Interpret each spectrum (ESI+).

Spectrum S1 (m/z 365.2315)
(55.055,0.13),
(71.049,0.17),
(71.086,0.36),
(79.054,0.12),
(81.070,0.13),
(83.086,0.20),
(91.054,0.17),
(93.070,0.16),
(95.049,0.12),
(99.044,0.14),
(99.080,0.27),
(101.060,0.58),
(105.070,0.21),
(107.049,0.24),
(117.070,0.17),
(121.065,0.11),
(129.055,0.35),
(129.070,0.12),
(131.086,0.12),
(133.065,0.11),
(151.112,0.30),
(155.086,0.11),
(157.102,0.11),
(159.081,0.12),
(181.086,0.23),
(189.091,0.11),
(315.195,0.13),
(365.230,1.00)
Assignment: C21H33O5+; most likely C21H32O5 as [M+H]+. No structure assigned. Likely class: Fatty Acyls. Elutes at 240 s.
Peak formulas, by exact mass: 365.230: C21H33O5+ precursor; 315.195: C20H27O3+ (CH6O2 lost); 189.091: C12H13O2+; 181.086: C10H13O3+; 159.081: C11H11O+; 157.102: C12H13+; 155.086: C12H11+; 151.112: C10H15O+; 133.065: C9H9O+; 131.086: C10H11+; 129.070: C10H9+; 129.055: C6H9O3+; 121.065: C8H9O+; 117.070: C9H9+; 107.049: C7H7O+; 105.070: C8H9+; 101.060: C5H9O2+; 99.080: C6H11O+; 99.044: C5H7O2+; 95.049: C6H7O+; 93.070: C7H9+; 91.054: C7H7+; 83.086: C6H11+; 81.070: C6H9+; 79.054: C6H7+; 71.086: C5H11+; 71.049: C4H7O+; 55.055: C4H7+

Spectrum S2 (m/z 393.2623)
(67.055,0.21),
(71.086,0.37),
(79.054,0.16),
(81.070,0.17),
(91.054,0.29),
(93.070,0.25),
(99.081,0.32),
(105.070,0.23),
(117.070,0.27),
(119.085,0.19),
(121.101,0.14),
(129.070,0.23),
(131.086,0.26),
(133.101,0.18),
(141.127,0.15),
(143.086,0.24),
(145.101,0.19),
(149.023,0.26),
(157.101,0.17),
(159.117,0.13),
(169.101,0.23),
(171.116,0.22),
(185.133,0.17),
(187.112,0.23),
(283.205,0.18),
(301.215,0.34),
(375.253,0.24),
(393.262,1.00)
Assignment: A weak lead: MG 20:5;O, C23H36O5, [M+H]+. Elutes at 227 s.
Peak formulas, by exact mass: 393.262: C23H37O5+ precursor; 375.253: C23H35O4+ (H2O lost); 301.215: C20H29O2+ (C3H8O3 lost); 283.205: C20H27O+; 187.112: C13H15O+; 185.133: C14H17+; 171.116: C13H15+; 169.101: C13H13+; 159.117: C12H15+; 157.101: C12H13+; 149.023: C8H5O3+; 145.101: C11H13+; 143.086: C11H11+; 141.127: C9H17O+; 133.101: C10H13+; 131.086: C10H11+; 129.070: C10H9+; 121.101: C9H13+; 119.085: C9H11+; 117.070: C9H9+; 105.070: C8H9+; 99.081: C6H11O+; 93.070: C7H9+; 91.054: C7H7+; 81.070: C6H9+; 79.054: C6H7+; 71.086: C5H11+; 67.055: C5H7+

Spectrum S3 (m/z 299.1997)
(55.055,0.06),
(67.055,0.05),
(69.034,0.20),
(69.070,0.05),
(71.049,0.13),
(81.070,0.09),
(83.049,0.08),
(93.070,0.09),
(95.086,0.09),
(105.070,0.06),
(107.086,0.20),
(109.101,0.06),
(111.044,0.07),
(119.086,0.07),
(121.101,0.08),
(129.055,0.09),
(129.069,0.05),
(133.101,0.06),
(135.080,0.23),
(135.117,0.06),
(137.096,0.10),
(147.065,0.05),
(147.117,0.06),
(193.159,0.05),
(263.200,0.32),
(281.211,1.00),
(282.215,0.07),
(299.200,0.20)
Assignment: Best ion formula, uncertain: C20H27O2+. Elutes at 231 s.

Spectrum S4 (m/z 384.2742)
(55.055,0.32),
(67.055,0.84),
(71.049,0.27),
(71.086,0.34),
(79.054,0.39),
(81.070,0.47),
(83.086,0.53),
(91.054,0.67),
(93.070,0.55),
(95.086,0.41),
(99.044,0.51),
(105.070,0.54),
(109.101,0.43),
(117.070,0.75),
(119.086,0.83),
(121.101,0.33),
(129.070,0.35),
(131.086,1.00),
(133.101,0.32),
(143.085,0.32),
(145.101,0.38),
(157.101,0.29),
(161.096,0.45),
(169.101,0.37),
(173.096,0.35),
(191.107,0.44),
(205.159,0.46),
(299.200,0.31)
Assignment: C21H38NO5+; most likely C21H34O5 as [M+NH4]+. No structure assigned. Elutes at 230 s.
Peak formulas, by exact mass: 299.200: C20H27O2+ (CH11NO3 lost); 205.159: C14H21O+; 191.107: C12H15O2+; 173.096: C12H13O+; 169.101: C13H13+; 161.096: C11H13O+; 157.101: C12H13+; 145.101: C11H13+; 143.085: C11H11+; 133.101: C10H13+; 131.086: C10H11+; 129.070: C10H9+; 121.101: C9H13+; 119.086: C9H11+; 117.070: C9H9+; 109.101: C8H13+; 105.070: C8H9+; 99.044: C5H7O2+; 95.086: C7H11+; 93.070: C7H9+; 91.054: C7H7+; 83.086: C6H11+; 81.070: C6H9+; 79.054: C6H7+; 71.086: C5H11+; 71.049: C4H7O+; 67.055: C5H7+; 55.055: C4H7+

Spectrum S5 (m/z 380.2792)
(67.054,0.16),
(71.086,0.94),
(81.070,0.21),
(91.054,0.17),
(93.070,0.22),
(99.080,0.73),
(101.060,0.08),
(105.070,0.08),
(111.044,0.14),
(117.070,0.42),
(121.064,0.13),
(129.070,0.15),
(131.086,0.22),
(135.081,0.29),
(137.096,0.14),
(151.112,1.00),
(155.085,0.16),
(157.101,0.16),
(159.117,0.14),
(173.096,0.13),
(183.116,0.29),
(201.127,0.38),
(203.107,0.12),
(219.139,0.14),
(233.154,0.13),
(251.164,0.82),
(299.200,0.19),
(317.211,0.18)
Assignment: C22H38NO4+; most likely C22H34O4 as [M+NH4]+. No structure assigned. Elutes at 229 s.
Peak formulas, by exact mass: 317.211: C20H29O3+ (C2H9NO lost); 299.200: C20H27O2+ (C2H11NO2 lost); 251.164: C15H23O3+; 233.154: C15H21O2+; 219.139: C14H19O2+; 203.107: C13H15O2+; 201.127: C14H17O+; 183.116: C14H15+; 173.096: C12H13O+; 159.117: C12H15+; 157.101: C12H13+; 155.085: C12H11+; 151.112: C10H15O+; 137.096: C9H13O+; 135.081: C9H11O+; 131.086: C10H11+; 129.070: C10H9+; 121.064: C8H9O+; 117.070: C9H9+; 111.044: C6H7O2+; 105.070: C8H9+; 101.060: C5H9O2+; 99.080: C6H11O+; 93.070: C7H9+; 91.054: C7H7+; 81.070: C6H9+; 71.086: C5H11+; 67.054: C5H7+

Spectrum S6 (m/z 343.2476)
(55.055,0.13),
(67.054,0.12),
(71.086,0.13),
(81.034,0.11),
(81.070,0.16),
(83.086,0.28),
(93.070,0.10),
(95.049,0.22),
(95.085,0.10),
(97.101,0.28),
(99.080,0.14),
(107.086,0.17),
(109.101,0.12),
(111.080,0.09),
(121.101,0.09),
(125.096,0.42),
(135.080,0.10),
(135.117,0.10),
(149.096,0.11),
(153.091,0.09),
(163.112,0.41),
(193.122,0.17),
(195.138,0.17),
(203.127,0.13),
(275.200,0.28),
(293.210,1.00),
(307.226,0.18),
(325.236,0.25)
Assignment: A weak lead: FA 18:2;O3 methyl ester, C19H34O5, [M+H]+. Elutes at 236 s.
Peak formulas, by exact mass: 325.236: C19H33O4+ (H2O lost); 307.226: C19H31O3+ (2 H2O lost); 293.210: C18H29O3+ (CH6O2 lost); 275.200: C18H27O2+ (CH8O3 lost); 203.127: C10H19O4+; 195.138: C12H19O2+; 163.112: C11H15O+; 153.091: C9H13O2+; 149.096: C10H13O+; 135.117: C10H15+; 135.080: C9H11O+; 125.096: C8H13O+; 121.101: C9H13+; 111.080: C7H11O+; 109.101: C8H13+; 107.086: C8H11+; 99.080: C6H11O+; 97.101: C7H13+; 95.085: C7H11+; 95.049: C6H7O+; 93.070: C7H9+; 83.086: C6H11+; 81.070: C6H9+; 81.034: C5H5O+; 71.086: C5H11+; 67.054: C5H7+; 55.055: C4H7+

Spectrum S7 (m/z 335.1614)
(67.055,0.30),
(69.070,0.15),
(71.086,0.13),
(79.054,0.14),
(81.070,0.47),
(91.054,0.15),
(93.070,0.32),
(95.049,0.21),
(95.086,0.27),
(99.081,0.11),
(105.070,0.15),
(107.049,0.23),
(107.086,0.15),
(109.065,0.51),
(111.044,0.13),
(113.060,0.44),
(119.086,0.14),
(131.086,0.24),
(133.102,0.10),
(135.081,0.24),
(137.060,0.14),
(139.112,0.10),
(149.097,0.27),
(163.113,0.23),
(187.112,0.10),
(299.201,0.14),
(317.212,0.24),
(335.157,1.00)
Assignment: Low-mass fragments fit 163.113 C11H15O+, 149.097 C10H13O+, 133.102 C10H13+, 131.086 C10H11+, 119.086 C9H11+, 107.086 C8H11+, 105.070 C8H9+, 95.086 C7H11+, 93.070 C7H9+, 91.054 C7H7+, 81.070 C6H9+, 79.054 C6H7+, 71.086 C5H11+, 69.070 C5H9+, 67.055 C5H7+. Often a marker: 91.054 (benzyl or tropylium); isomers are possible. Candidate ion formulas, none certain: C15H28O6P+ 0.14. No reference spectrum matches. Elutes at 227 s.

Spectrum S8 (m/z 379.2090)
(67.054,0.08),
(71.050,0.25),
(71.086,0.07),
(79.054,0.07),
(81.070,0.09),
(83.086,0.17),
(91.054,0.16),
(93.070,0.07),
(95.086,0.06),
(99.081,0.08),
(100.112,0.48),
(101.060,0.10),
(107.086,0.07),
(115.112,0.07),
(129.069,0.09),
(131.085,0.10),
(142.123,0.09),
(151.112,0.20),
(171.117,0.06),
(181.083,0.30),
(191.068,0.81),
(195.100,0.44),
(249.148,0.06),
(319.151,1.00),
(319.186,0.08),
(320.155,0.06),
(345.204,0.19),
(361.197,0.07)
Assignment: Best ion formula, uncertain: C19H32NaO6+. This ion alone may not settle the call. Elutes at 238 s.
Peak formulas, by exact mass: 361.197: C19H30NaO5+ (H2O lost); 319.151: C16H24NaO5+ (C3H8O lost); 249.148: C15H21O3+; 195.100: C9H16NaO3+; 191.068: C9H12NaO3+; 181.083: C8H14NaO3+; 171.117: C13H15+; 151.112: C10H15O+; 131.085: C10H11+; 129.069: C10H9+; 115.112: C7H15O+; 107.086: C8H11+; 101.060: C5H9O2+; 99.081: C6H11O+; 95.086: C7H11+; 93.070: C7H9+; 91.054: C7H7+; 83.086: C6H11+; 81.070: C6H9+; 79.054: C6H7+; 71.086: C5H11+; 71.050: C4H7O+; 67.054: C5H7+

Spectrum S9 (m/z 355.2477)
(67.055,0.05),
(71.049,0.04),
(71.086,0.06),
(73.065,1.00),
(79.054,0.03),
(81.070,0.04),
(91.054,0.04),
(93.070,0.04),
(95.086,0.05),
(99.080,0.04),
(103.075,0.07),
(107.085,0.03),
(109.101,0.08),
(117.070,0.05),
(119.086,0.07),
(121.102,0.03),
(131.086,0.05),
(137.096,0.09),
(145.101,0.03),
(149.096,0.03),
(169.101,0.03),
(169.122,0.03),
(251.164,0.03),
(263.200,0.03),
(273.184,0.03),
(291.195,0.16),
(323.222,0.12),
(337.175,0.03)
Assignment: C20H35O5+; most likely C20H34O5 as [M+H]+. No structure assigned. Elutes at 242 s.
Peak formulas, by exact mass: 323.222: C19H31O4+ (CH4O lost); 291.195: C18H27O3+ (C2H8O2 lost); 137.096: C9H13O+; 131.086: C10H11+; 119.086: C9H11+; 117.070: C9H9+; 109.101: C8H13+; 103.075: C5H11O2+; 99.080: C6H11O+; 95.086: C7H11+; 93.070: C7H9+; 91.054: C7H7+; 73.065: C4H9O+; 71.086: C5H11+; 71.049: C4H7O+; 67.055: C5H7+

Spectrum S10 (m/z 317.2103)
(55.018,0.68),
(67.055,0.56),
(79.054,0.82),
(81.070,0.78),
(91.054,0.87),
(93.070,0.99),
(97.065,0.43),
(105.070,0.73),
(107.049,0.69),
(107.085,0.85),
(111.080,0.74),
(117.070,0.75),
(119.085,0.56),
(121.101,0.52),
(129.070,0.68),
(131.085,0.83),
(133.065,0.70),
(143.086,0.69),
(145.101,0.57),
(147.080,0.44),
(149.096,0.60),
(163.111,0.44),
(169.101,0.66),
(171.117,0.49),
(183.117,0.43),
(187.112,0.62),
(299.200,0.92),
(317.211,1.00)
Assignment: Best ion formula, uncertain: C18H30NaO3+. This ion alone may not settle the call. Elutes at 232 s.
Peak formulas, by exact mass: 317.211: C18H30NaO3+ precursor; 299.200: C18H28NaO2+ (H2O lost); 171.117: C13H15+; 169.101: C13H13+; 163.111: C11H15O+; 149.096: C10H13O+; 147.080: C10H11O+; 145.101: C11H13+; 143.086: C11H11+; 133.065: C9H9O+; 131.085: C10H11+; 129.070: C10H9+; 121.101: C9H13+; 119.085: C9H11+; 117.070: C9H9+; 111.080: C7H11O+; 107.085: C8H11+; 107.049: C7H7O+; 105.070: C8H9+; 97.065: C6H9O+; 93.070: C7H9+; 91.054: C7H7+; 81.070: C6H9+; 79.054: C6H7+; 67.055: C5H7+; 55.018: C3H3O+

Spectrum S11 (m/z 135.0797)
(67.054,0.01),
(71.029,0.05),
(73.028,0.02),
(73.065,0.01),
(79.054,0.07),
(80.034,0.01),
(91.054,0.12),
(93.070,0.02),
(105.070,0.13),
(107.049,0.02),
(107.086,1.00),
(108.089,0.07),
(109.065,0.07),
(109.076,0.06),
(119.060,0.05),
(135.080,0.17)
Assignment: C9H11O+; most likely C9H10O as [M+H]+. No structure assigned. Likely class: Benzene and substituted derivatives. Elutes at 232 s.
Candidates for C9H10O [M+H]+, with the chance of each: 0.15 3,4-Dimethylbenzaldehyde, Cc1ccc(C=O)cc1C; 0.07 2,4-Dimethylbenzaldehyde, Cc1ccc(C=O)c(C)c1; 0.04 3,5-Dimethylbenzaldehyde, Cc1cc(C)cc(C=O)c1; 0.74 none of these
Peak formulas, by exact mass: 135.080: C9H11O+ precursor; 109.065: C7H9O+ (C2H2 lost); 107.086: C8H11+ (CO lost); 105.070: C8H9+ (CH2O lost); 91.054: C7H7+ (C2H4O lost); 79.054: C6H7+ (C3H4O lost)

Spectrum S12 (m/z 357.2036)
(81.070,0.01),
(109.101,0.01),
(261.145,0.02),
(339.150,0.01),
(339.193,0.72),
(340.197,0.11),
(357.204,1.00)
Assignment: Best ion formula, uncertain: C20H30NaO4+. Elutes at 229 s.
Peak formulas, by exact mass: 357.204: C20H30NaO4+ precursor; 339.193: C20H28NaO3+ (H2O lost)

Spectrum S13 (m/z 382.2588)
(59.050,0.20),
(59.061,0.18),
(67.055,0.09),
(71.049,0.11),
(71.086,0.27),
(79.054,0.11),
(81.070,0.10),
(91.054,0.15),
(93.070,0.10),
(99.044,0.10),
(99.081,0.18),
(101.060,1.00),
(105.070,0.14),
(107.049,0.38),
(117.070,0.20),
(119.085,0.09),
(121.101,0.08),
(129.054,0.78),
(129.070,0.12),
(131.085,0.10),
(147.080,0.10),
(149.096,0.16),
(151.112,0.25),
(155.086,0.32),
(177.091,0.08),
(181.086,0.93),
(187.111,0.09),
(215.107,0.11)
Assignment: Candidate ion formulas, none certain: C21H36NO5+ 0.71. Assuming C21H36NO5+: main product ions: 187.111 C13H15O+, 181.086 C10H13O3+, 177.091 C11H13O2+, 155.086 C12H11+, 151.112 C10H15O+, 149.096 C10H13O+, 147.080 C10H11O+, 131.085 C10H11+, 129.070 C10H9+, 129.054 C6H9O3+, 121.101 C9H13+, 119.085 C9H11+, 117.070 C9H9+, 107.049 C7H7O+, 105.070 C8H9+, 101.060 C5H9O2+, 99.081 C6H11O+, 99.044 C5H7O2+, 93.070 C7H9+, 91.054 C7H7+, 81.070 C6H9+, 79.054 C6H7+, 71.086 C5H11+, 71.049 C4H7O+, 67.055 C5H7+, 59.050 C3H7O+. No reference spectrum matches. Elutes at 239 s.

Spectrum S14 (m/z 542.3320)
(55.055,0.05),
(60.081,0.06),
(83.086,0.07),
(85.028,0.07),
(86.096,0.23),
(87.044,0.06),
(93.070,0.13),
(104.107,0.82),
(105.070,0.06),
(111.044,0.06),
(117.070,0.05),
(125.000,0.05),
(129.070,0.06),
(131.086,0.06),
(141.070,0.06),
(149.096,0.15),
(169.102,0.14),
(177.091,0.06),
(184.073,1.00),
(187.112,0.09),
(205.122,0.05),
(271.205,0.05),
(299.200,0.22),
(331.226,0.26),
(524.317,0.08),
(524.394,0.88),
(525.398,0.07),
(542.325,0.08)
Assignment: Low-mass fragments fit 169.102 C13H13+, 141.070 C11H9+, 131.086 C10H11+, 129.070 C10H9+, 117.070 C9H9+, 105.070 C8H9+, 104.107 C5H14NO+, 93.070 C7H9+, 87.044 C4H7O2+, 86.096 C5H12N+, 85.028 C4H5O2+, 83.086 C6H11+, 60.081 C3H10N+, 55.055 C4H7+. Often a marker: 104.107 (choline); isomers are possible. No confident formula. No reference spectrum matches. Elutes at 237 s.

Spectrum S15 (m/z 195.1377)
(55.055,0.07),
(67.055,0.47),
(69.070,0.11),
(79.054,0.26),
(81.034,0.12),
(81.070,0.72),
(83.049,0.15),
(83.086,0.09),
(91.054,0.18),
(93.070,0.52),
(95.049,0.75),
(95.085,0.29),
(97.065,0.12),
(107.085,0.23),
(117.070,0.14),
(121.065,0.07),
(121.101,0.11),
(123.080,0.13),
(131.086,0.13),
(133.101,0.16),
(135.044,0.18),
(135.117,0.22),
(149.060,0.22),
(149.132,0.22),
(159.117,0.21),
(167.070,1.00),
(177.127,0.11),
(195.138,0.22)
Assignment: Composition C12H19O2+; not identified further. Elutes at 235 s.
Peak formulas, by exact mass: 195.138: C12H19O2+ precursor; 177.127: C12H17O+ (H2O lost); 159.117: C12H15+ (2 H2O lost); 149.132: C11H17+ (CH2O2 lost); 135.117: C10H15+ (C2H4O2 lost); 133.101: C10H13+ (C2H6O2 lost); 131.086: C10H11+ (C2H8O2 lost); 123.080: C8H11O+ (C4H8O lost); 121.101: C9H13+ (C3H6O2 lost); 121.065: C8H9O+ (C4H10O lost); 117.070: C9H9+ (C3H10O2 lost); 107.085: C8H11+ (C4H8O2 lost); 97.065: C6H9O+ (C6H10O lost); 95.085: C7H11+; 95.049: C6H7O+; 93.070: C7H9+; 91.054: C7H7+; 83.086: C6H11+; 83.049: C5H7O+; 81.070: C6H9+; 81.034: C5H5O+; 79.054: C6H7+; 69.070: C5H9+; 67.055: C5H7+; 55.055: C4H7+

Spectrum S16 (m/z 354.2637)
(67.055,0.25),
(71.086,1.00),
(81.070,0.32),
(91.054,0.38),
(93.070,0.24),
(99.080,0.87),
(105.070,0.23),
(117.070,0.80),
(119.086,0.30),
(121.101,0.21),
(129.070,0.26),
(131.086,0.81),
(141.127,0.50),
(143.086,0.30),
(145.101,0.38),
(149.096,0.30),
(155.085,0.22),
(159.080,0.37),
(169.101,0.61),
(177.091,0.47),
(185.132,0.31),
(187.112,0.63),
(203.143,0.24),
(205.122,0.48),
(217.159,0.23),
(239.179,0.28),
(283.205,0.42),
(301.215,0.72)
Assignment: C20H36NO4+; most likely C20H32O4 as [M+NH4]+. No structure assigned. Elutes at 233 s.
Peak formulas, by exact mass: 301.215: C20H29O2+ (2 H2O + NH3 lost); 283.205: C20H27O+ (H9NO3 lost); 239.179: C18H23+; 187.112: C13H15O+; 185.132: C14H17+; 177.091: C11H13O2+; 169.101: C13H13+; 159.080: C11H11O+; 155.085: C12H11+; 149.096: C10H13O+; 145.101: C11H13+; 143.086: C11H11+; 141.127: C9H17O+; 131.086: C10H11+; 129.070: C10H9+; 121.101: C9H13+; 119.086: C9H11+; 117.070: C9H9+; 105.070: C8H9+; 99.080: C6H11O+; 93.070: C7H9+; 91.054: C7H7+; 81.070: C6H9+; 71.086: C5H11+; 67.055: C5H7+

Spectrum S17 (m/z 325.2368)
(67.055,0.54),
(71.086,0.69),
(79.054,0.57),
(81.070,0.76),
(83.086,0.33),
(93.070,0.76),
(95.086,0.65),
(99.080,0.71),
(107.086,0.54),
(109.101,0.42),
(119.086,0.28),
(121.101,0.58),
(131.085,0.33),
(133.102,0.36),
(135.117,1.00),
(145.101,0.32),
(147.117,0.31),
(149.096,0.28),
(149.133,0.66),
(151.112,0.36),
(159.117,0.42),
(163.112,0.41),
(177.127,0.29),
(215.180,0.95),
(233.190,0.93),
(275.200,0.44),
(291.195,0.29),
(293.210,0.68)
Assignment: Probably MG 16:3, C19H32O4, as [M+H]+. Elutes at 231 s.
Peak formulas, by exact mass: 293.210: C18H29O3+ (CH4O lost); 291.195: C18H27O3+ (CH6O lost); 275.200: C18H27O2+ (CH6O2 lost); 233.190: C16H25O+ (C3H8O3 lost); 215.180: C16H23+; 177.127: C12H17O+; 163.112: C11H15O+; 159.117: C12H15+; 151.112: C10H15O+; 149.133: C11H17+; 149.096: C10H13O+; 147.117: C11H15+; 145.101: C11H13+; 135.117: C10H15+; 133.102: C10H13+; 131.085: C10H11+; 121.101: C9H13+; 119.086: C9H11+; 109.101: C8H13+; 107.086: C8H11+; 99.080: C6H11O+; 95.086: C7H11+; 93.070: C7H9+; 83.086: C6H11+; 81.070: C6H9+; 79.054: C6H7+; 71.086: C5H11+; 67.055: C5H7+

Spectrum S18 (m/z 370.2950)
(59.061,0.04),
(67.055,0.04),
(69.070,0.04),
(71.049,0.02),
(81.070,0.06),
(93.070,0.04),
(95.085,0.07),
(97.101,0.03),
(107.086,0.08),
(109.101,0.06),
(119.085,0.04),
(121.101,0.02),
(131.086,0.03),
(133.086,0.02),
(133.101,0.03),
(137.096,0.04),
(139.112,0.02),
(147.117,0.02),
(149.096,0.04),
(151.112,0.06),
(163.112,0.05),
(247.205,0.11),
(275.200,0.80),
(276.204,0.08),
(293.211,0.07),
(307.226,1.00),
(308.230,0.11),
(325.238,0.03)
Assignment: C21H40NO4+; most likely C21H36O4 as [M+NH4]+. No structure assigned. Elutes at 234 s.
Peak formulas, by exact mass: 307.226: C19H31O3+ (C2H9NO lost); 293.211: C18H29O3+ (C3H11NO lost); 275.200: C18H27O2+ (C3H13NO2 lost); 163.112: C11H15O+; 151.112: C10H15O+; 109.101: C8H13+; 107.086: C8H11+; 95.085: C7H11+; 93.070: C7H9+; 81.070: C6H9+

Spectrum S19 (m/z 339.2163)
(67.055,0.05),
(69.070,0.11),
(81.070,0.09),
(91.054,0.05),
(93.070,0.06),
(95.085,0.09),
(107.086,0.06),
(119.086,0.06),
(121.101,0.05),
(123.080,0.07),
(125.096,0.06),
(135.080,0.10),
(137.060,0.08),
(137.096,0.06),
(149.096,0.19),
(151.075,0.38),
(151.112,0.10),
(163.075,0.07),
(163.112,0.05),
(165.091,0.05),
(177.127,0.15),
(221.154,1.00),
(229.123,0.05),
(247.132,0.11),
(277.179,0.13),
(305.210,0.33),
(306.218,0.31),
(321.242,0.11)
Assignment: Best ion formula, uncertain: C19H31O5+. Elutes at 238 s.
Peak formulas, by exact mass: 277.179: C17H25O3+ (C2H6O2 lost); 221.154: C14H21O2+; 177.127: C12H17O+; 165.091: C10H13O2+; 163.112: C11H15O+; 163.075: C10H11O2+; 151.112: C10H15O+; 151.075: C9H11O2+; 149.096: C10H13O+; 137.096: C9H13O+; 137.060: C8H9O2+; 135.080: C9H11O+; 125.096: C8H13O+; 123.080: C8H11O+; 121.101: C9H13+; 119.086: C9H11+; 107.086: C8H11+; 95.085: C7H11+; 93.070: C7H9+; 91.054: C7H7+; 81.070: C6H9+; 69.070: C5H9+; 67.055: C5H7+

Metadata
Source given for the study: environmental samples
Acquired on: Q Exactive
Preparation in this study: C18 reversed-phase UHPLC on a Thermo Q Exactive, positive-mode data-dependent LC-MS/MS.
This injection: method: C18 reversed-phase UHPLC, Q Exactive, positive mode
Dataset: EMP 500 Metabolomics
Tags: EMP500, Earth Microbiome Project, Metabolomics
